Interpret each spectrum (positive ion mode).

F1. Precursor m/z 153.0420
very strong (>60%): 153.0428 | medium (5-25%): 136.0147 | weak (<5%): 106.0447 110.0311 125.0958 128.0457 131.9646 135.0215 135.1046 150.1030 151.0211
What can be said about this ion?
[M+H]+ of C5H4N4O2; best candidate, uncertain: Oxypurinol, O=c1nc2[nH][nH]cc-2c(=O)[nH]1. Retention 0.5 min.

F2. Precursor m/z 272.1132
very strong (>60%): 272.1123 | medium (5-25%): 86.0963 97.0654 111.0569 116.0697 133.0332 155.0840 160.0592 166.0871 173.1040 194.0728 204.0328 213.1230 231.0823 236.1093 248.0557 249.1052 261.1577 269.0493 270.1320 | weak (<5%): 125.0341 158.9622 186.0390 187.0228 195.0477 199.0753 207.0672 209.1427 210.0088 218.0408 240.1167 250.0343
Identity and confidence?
Ion formula probably C10H19NNaO6+. Another ion of the same compound would help confirm this. Retention 0.6 min.

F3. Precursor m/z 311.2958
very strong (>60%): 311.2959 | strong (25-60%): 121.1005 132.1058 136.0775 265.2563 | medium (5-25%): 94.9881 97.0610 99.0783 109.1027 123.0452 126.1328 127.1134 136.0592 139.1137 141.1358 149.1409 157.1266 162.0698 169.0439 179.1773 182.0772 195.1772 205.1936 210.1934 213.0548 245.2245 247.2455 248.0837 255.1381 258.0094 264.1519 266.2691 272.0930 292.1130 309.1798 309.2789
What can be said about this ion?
Ion formula probably C20H39O2+. Some main peaks are unassigned, so the spectrum may be mixed. Retention 0.6 min.

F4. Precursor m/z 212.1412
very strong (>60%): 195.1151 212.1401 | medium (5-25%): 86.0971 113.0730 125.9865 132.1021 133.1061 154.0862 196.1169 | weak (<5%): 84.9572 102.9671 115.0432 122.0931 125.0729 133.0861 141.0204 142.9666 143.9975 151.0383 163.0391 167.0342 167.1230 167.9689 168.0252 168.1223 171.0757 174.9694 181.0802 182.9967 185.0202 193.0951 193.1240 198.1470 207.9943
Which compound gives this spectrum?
Ion formula C10H18N3O2+; adduct and structure open. A better scan would help confirm this. Retention 0.7 min.
Peak assignments: 212.1401: precursor | 195.1151: C10H15N2O2+ (loss of NH3) | 154.0862: C8H12NO2+ (loss of C2H6N2) | 132.1021: C6H14NO2+ (loss of C4H4N2) | 125.0729: C6H9N2O+ (loss of C4H9NO) | 113.0730: C5H9N2O+ (loss of C5H9NO) | 86.0971: C5H12N+
Structure candidates for C10H17N3O2 [M+H]+, most likely first: NCCCC1NC(=O)C2CCCN2C1=O 25% | none of these 75%

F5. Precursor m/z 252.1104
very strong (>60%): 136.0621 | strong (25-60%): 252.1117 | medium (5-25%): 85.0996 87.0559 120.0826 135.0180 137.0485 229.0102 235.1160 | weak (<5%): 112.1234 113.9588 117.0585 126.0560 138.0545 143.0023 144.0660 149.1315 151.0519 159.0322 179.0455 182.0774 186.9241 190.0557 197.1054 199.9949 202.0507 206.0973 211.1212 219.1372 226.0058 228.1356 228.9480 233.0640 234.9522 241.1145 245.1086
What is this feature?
Likely formula C10H13N5O3 ([M+H]+, ion C10H14N5O3+). Retention 0.7 min.
Peak assignments: 252.1117: precursor | 197.1054: C8H13N4O2+ (loss of C2HNO) | 144.0660: C6H10NO3+ | 136.0621: C5H6N5+ | 120.0826: C8H10N+ | 87.0559: C3H7N2O+
Structure candidates for C10H13N5O3 [M+H]+, most likely first: cordycepin, Nc1ncnc2c1ncn2C1OC(CO)CC1O 26% | none of these 74%

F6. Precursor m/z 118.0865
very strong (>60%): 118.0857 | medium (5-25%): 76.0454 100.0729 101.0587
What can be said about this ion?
Ion formula C5H12NO2+; adduct and structure open. Retention 0.7 min.

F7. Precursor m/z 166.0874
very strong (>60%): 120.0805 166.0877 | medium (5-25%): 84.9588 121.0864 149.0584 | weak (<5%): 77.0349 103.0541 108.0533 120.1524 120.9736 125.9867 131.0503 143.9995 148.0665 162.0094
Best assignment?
Likely formula C9H11NO2 ([M+H]+, ion C9H12NO2+). A better scan would help confirm this. Retention 0.8 min.
Peak assignments: 166.0877: precursor | 131.0503: C9H7O+ (loss of H2O + NH3) | 120.0805: C8H10N+ (loss of CH2O2) | 103.0541: C8H7+ (loss of CH5NO2)
Structure candidates, most likely first: Cinnamic acid, O=C(O)C=Cc1ccccc1 as [M+NH4]+ 17% | Phenylalanine, NC(Cc1ccccc1)C(=O)O as [M+H]+ 6% | none of these 77%

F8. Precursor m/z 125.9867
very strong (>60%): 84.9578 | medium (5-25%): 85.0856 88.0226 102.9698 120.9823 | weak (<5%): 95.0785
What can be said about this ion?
Ion formula probably C3H6Cl2N+. A better scan would help confirm this. Some main peaks are unassigned, so the spectrum may be mixed. Retention 0.8 min.

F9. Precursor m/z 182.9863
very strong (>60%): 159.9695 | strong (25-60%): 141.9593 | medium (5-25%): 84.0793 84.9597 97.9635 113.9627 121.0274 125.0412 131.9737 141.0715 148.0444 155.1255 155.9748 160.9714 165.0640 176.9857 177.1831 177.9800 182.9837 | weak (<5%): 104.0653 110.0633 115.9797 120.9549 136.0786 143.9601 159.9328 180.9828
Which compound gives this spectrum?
Likely inorganic or metal-containing ion. Retention 0.9 min.

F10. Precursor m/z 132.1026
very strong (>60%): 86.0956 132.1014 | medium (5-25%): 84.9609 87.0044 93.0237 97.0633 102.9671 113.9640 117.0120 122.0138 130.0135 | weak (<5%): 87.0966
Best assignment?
Likely formula C6H13NO2 ([M+H]+, ion C6H14NO2+). Likely class: Carboxylic acids and derivatives. A better scan would help confirm this. Retention 0.9 min.
Peak assignments: 132.1014: precursor | 86.0956: C5H12N+ (loss of CH2O2)
Structure candidates for C6H13NO2 [M+H]+, most likely first: Isoleucine, CCC(C)C(N)C(=O)O 19% | Leucine, CC(C)CC(N)C(=O)O 5% | none of these 76%

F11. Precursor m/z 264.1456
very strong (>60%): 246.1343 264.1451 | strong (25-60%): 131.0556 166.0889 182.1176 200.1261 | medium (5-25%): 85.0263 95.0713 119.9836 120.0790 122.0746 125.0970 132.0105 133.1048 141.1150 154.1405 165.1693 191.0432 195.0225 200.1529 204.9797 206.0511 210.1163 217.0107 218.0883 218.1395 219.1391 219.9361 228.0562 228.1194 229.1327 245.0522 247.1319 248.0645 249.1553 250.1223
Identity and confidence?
Ion formula C11H22NO6+; adduct and structure open. A better scan would help confirm this. Retention 1.0 min.

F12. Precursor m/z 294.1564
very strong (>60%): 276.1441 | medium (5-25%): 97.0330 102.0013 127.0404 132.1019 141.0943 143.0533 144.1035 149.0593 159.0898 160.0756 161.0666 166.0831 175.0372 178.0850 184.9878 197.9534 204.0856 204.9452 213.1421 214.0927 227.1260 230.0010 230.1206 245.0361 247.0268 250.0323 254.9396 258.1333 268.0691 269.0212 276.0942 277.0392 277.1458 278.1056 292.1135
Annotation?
Likely formula C12H23NO7 ([M+H]+, ion C12H24NO7+). A better scan would help confirm this. Retention 1.0 min.
Peak assignments: 276.1441: C12H22NO6+ (loss of H2O) | 258.1333: C12H20NO5+ (loss of 2 H2O) | 214.0927: C6H16NO7+ (loss of C6H8) | 204.0856: C8H14NO5+ (loss of C4H10O2) | 160.0756: C10H10NO+ | 149.0593: C9H9O2+ | 144.1035: C7H14NO2+ | 132.1019: C6H14NO2+ | 127.0404: C6H7O3+

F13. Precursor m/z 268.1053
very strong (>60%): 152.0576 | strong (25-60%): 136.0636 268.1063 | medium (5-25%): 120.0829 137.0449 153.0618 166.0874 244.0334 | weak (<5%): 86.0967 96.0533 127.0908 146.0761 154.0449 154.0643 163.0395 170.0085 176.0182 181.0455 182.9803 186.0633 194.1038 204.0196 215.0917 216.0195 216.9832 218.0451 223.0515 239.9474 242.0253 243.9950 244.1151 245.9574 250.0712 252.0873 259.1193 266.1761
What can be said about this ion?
Likely formula C10H13N5O4 ([M+H]+, ion C10H14N5O4+). Retention 1.0 min.
Peak assignments: 268.1063: precursor | 152.0576: C5H6N5O+ | 137.0449: C5H5N4O+ | 120.0829: C8H10N+
Structure candidates for C10H13N5O4 [M+H]+, most likely first: Nc1nc(=O)c2ncn(C3OC(CO)CC3O)c2[nH]1 5% | Nc1ncc2[nH]c(=O)n(C3OC(CO)CC3O)c2n1 5% | Oxetanocin G, N=c1nc(O)c2ncn(C3OC(CO)C3CO)c2[nH]1 4% | none of these 86%

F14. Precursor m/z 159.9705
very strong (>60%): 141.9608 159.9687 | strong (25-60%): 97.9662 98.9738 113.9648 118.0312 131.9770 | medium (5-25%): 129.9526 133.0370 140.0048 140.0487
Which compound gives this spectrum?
Likely inorganic or metal-containing ion. Retention 1.0 min.

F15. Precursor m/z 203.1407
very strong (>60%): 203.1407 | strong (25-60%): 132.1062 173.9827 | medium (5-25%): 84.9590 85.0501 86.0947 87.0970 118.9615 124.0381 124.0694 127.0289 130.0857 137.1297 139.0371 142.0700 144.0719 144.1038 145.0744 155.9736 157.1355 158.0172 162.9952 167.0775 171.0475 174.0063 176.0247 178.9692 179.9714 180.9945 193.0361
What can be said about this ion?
Ion formula C9H19N2O3+; adduct and structure open. A better scan would help confirm this. Some main peaks are unassigned, so the spectrum may be mixed. Retention 1.0 min.

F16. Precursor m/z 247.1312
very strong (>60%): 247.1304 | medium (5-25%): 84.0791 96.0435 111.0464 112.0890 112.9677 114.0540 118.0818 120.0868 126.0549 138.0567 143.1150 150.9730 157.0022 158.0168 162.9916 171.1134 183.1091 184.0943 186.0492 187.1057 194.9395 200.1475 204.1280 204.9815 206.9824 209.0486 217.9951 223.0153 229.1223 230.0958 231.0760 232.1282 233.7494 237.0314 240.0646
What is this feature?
Ion formula probably C10H19N2O5+. A better scan would help confirm this. Retention 1.1 min.

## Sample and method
Organism or sample type: Mus musculus
Mass spectrometer: maXis
Sample metadata: time: 11 months; antibiotics: none; extract: ethanol-water (9:1); health: NASH, obese, no IgM; method: reverse phase C18, ESI positive, maXis Impact HD; treatment: high-fat diet; material: feces; strain: C57Bl/6
Data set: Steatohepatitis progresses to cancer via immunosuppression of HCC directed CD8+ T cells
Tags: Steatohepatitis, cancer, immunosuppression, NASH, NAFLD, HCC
